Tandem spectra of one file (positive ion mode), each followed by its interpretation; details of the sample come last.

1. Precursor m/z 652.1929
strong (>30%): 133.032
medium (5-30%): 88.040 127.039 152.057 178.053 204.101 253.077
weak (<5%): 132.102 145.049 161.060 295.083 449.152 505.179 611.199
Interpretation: Low-mass fragments fit 127.039 C6H7O3+, 88.040 C3H6NO2+. No confident formula. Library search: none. Elutes at 116 s.

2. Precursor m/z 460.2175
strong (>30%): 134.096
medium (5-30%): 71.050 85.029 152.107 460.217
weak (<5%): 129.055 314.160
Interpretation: Candidate ion formulas, none certain: C21H34NO10+ (score 0.89, explains 96%). Top candidate: [M+NH4]+ of C21H30O10. Assuming C21H34NO10+: fragments: 152.107 C9H14NO+, 129.055 C6H9O3+, 85.029 C4H5O2+, 71.050 C4H7O+. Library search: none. Elutes at 137 s.

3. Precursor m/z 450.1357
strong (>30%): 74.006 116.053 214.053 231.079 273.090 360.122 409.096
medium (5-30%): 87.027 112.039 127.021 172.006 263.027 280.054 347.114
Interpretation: Main product ions: 360.122 C14H22N3O6S+, 273.090 C11H17N2O4S+, 214.053 C9H12NO3S+, 116.053 C5H10NS+. C17H28N3O7S2+; most likely C17H27N3O7S2 as [M+H]+. No structure assigned. Likely class: Carboxylic acids and derivatives. Elutes at 213 s.
Candidates for C17H27N3O7S2 [M+H]+, with the chance of each: 13% C=CCSCC(NC(=O)CCC(N)C(=O)O)C(=O)NC(C[S+]([O-])CC=C)C(=O)O (in silico); 87% not listed

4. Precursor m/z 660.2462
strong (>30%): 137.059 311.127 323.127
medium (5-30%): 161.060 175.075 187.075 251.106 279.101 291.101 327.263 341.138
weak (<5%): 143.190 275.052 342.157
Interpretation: C29H42NO16+; most likely C29H38O16 as [M+NH4]+. No structure assigned. This scan alone may not settle the call. Elutes at 214 s.

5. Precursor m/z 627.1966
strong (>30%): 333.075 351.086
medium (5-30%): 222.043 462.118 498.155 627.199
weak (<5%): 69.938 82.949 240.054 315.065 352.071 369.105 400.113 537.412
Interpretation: Neutral losses: C5H7NO3 to 498.155. Candidate ion formulas, none certain: C34H31N2O10+ (score 0.11, explains 78%). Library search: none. Elutes at 218 s.

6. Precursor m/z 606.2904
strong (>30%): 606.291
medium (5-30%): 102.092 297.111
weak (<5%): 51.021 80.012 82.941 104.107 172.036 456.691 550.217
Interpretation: Low-mass fragments fit 104.107 C5H14NO+, 102.092 C5H12NO+. Possible markers: 104.107 (choline). No confident formula. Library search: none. Elutes at 238 s.

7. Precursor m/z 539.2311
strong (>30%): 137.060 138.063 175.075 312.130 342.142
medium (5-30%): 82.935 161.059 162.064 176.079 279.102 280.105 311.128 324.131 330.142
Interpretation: The ion is C26H36NO11+. The selected precursor is its M+1 isotope peak. Elutes at 265 s.

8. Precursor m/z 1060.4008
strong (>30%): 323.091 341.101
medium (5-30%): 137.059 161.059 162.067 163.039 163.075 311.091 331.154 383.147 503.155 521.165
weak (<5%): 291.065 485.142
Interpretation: C48H66N7O16S2+; most likely C24H31N3O8S as [2M+NH4]+. No structure assigned. Another ion of the same compound would help confirm this. Elutes at 276 s.

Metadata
Source: Allium sativum
Mass spectrometer: Orbitrap Fusion
Run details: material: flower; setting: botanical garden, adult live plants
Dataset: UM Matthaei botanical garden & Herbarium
Keywords: Plant peptides
MassIVE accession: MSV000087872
